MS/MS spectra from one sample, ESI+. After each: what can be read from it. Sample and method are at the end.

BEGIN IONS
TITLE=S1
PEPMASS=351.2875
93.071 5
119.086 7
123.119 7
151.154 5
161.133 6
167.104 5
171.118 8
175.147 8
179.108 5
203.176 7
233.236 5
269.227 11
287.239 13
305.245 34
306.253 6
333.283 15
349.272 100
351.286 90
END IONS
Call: Ion formula probably C22H39O3+. Eluted at 7.7 min.

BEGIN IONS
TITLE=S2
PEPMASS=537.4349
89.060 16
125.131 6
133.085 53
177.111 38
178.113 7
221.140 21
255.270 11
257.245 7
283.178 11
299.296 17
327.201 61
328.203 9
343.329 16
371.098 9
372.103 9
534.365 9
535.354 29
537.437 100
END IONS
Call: Ion formula probably C29H61O8+. A better scan would help confirm this. (p = 0.78). Eluted at 7.7 min.
Ranked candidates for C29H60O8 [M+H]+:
  CCCCCCCCCCCCCCCOCCOCCOCCOCCOCCOCCOCCO: 10%
  CCCCCCCCC(CCCCCC)OCCOCCOCCOCCOCCOCCOCCO: 4%
  CC(C)(C)OCCCCCCCCCCCCCOCCOCCOCCOCCOCCOCCO: 3%
  not listed: 83%
Peak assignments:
  537.437 C29H61O8+ precursor
  327.201 C14H31O8+
  299.296 C19H39O2+
  125.131 C9H17+

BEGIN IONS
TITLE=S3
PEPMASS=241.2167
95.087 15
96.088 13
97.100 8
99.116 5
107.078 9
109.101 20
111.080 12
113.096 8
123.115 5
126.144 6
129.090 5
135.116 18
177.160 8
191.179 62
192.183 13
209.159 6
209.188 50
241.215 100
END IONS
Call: Ion formula probably C15H29O2+. A better scan would help confirm this. Eluted at 7.6 min.

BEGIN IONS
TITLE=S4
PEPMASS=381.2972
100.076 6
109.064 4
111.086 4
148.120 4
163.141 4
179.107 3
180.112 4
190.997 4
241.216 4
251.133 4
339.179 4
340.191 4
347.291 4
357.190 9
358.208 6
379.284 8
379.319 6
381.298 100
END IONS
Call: The ion is C21H42NaO4+. Another ion of the same compound would help confirm this. Eluted at 7.8 min.

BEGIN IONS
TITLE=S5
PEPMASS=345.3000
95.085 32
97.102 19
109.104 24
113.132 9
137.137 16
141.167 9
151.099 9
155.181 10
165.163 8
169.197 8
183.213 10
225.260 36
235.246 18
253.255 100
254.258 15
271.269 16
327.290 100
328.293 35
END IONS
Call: The ion is C20H41O4+. A better scan would help confirm this. Eluted at 7.5 min.

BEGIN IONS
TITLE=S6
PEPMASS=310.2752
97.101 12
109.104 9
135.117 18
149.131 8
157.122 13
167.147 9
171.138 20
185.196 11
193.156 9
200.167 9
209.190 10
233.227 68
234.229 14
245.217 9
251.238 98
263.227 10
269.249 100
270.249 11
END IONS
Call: Ion formula probably C19H36NO2+. (p = 0.57). Eluted at 7.5 min.
Peak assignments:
  269.249 C17H33O2+ loss of C2H3N
  251.238 C17H31O+ loss of C2H5NO
  233.227 C17H29+ loss of C2H7NO2
  209.190 C14H25O+
  171.138 C10H19O2+
  157.122 C9H17O2+
  135.117 C10H15+
  97.101 C7H13+

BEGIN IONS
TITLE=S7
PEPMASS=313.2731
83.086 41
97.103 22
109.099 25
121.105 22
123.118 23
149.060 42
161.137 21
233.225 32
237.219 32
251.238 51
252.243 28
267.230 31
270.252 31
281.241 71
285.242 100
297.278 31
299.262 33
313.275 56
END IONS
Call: Ion formula probably C19H37O3+. Eluted at 7.5 min.

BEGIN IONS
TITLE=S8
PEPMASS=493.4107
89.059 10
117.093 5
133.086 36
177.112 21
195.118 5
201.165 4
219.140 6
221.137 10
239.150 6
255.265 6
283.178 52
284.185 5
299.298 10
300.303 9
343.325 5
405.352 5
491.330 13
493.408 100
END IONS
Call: Ion formula probably C27H57O7+. A better scan would help confirm this. Eluted at 7.7 min.

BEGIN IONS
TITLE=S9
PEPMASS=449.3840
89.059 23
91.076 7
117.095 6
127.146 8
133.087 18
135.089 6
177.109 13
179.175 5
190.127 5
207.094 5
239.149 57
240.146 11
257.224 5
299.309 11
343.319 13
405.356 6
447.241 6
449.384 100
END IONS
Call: Ion formula probably C25H53O6+. (p = 0.61). Eluted at 7.7 min.
Ranked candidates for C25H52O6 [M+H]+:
  CCCCCCCCCCCCCCCOCCOCCOCCOCCOCCO: 20%
  CCCCCCCCOCCOCCOCCOCCOCCOCCCCCCC: 3%
  not listed: 77%
Peak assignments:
  449.384 C25H53O6+ precursor
  405.356 C23H49O5+ loss of C2H4O
  343.319 C21H43O3+
  239.149 C10H23O6+
  91.076 C4H11O2+

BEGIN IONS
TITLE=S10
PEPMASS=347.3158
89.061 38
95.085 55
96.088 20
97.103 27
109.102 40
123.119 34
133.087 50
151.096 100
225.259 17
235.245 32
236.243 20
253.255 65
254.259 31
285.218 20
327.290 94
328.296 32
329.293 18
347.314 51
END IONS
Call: Ion formula probably C20H43O4+. A better scan would help confirm this. Eluted at 7.4 min.

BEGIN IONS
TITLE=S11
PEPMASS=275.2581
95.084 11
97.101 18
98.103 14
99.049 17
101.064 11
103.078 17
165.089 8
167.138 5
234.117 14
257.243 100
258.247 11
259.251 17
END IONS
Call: Ion formula probably C16H35O3+. A better scan would help confirm this. Some main peaks are unassigned, so the spectrum may be mixed. Eluted at 7.7 min.

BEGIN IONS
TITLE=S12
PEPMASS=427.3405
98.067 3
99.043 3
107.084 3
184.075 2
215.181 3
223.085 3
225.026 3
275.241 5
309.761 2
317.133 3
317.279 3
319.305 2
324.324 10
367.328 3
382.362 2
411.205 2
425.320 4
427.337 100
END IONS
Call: Ion formula probably C23H48NaO5+. Another ion of the same compound would help confirm this. Eluted at 7.8 min.

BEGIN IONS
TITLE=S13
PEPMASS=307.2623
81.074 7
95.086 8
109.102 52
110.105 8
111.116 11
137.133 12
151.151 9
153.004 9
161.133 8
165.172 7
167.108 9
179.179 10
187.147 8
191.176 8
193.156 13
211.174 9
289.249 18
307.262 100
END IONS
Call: The ion is C20H35O2+. Eluted at 7.5 min.

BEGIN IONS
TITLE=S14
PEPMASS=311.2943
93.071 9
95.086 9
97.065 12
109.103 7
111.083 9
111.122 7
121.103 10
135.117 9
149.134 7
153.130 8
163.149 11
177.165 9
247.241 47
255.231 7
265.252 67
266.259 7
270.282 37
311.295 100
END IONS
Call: Ion C20H39O2+, likely [M+H]+ of C20H38O2; structure open. Class: Fatty Acyls. (p = 0.85). Eluted at 7.7 min.
Peak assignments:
  311.295 C20H39O2+ precursor
  265.252 C18H33O+ loss of C2H6O
  255.231 C16H31O2+ loss of C4H8
  247.241 C18H31+ loss of C2H8O2
  135.117 C10H15+
  97.065 C6H9O+
  95.086 C7H11+

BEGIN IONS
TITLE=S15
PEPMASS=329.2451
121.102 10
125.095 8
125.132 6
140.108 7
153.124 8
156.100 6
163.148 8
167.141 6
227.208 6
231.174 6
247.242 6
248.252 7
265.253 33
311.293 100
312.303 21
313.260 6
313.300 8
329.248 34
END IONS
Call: Ion formula probably C20H34NaO2+. Another ion of the same compound would help confirm this. Some main peaks are unassigned, so the spectrum may be mixed. Eluted at 7.7 min.

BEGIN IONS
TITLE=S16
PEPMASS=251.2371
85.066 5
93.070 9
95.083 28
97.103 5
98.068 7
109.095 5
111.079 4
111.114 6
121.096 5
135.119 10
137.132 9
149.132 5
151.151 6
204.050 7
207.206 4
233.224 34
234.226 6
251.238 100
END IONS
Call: The ion is C17H31O+. Eluted at 7.5 min.

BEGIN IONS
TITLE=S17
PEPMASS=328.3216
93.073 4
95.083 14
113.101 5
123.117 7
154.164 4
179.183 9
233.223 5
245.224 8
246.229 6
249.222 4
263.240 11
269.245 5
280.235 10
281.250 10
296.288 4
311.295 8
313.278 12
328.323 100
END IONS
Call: Ion formula probably C20H42NO2+. Eluted at 7.5 min.

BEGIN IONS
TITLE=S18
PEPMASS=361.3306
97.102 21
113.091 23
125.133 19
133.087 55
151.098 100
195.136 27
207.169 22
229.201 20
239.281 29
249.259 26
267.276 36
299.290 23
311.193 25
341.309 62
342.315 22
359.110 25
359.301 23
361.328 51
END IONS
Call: Ion formula probably C21H45O4+. A better scan would help confirm this. Some main peaks are unassigned, so the spectrum may be mixed. Eluted at 7.8 min.

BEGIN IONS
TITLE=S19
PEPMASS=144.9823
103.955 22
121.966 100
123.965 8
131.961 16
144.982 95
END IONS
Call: Ion formula probably C5H2N2NaS+. A better scan would help confirm this. Some main peaks are unassigned, so the spectrum may be mixed. Eluted at 7.7 min.

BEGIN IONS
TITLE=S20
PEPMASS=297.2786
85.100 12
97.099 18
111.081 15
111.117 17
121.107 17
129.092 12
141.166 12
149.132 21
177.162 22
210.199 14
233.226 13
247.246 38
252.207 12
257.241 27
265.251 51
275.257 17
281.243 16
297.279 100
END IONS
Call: Likely the lipid FA 18:1 methyl ester (C19H36O2, [M+H]+). Eluted at 7.5 min.

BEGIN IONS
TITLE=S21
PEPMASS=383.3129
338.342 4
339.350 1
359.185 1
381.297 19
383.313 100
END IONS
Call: Ion formula probably C23H43O4+. A better scan would help confirm this. Eluted at 7.7 min.

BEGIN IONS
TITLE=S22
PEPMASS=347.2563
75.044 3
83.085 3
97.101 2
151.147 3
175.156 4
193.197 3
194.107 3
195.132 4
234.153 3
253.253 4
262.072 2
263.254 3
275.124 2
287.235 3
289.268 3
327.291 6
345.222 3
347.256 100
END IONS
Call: The ion is C20H36NaO3+. Another ion of the same compound would help confirm this. Eluted at 7.6 min.

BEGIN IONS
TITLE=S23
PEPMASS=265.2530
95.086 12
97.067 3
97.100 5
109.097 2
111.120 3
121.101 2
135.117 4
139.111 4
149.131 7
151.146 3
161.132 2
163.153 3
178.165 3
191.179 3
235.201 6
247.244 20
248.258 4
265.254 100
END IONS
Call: The ion is C18H33O+. A better scan would help confirm this. Eluted at 7.8 min.

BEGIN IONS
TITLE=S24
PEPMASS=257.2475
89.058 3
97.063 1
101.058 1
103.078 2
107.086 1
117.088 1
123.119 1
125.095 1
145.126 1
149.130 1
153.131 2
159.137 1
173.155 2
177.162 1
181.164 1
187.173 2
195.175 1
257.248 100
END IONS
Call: Ion C16H33O2+, likely [M+H]+ of C16H32O2; structure open. Eluted at 7.6 min.

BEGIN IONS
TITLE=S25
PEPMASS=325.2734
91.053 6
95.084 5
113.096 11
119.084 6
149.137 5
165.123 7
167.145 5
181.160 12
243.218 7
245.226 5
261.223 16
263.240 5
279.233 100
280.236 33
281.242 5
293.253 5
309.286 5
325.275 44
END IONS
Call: Ion C20H37O3+, likely [M+H]+ of C20H36O3; structure open. A better scan would help confirm this. (p = 0.76). Eluted at 7.5 min.
Peak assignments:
  325.275 C20H37O3+ precursor
  279.233 C18H31O2+ loss of C2H6O
  245.226 C18H29+ loss of C2H8O3
  181.160 C12H21O+
  119.084 C9H11+
  113.096 C7H13O+

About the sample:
Organism or sample type: Homo sapiens
Instrument: maXis
Preparation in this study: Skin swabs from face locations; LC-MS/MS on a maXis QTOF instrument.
Material: facial skin swab
Treatment: Colgate facial cleanser
Time: day 14, 0 hours after use
Title: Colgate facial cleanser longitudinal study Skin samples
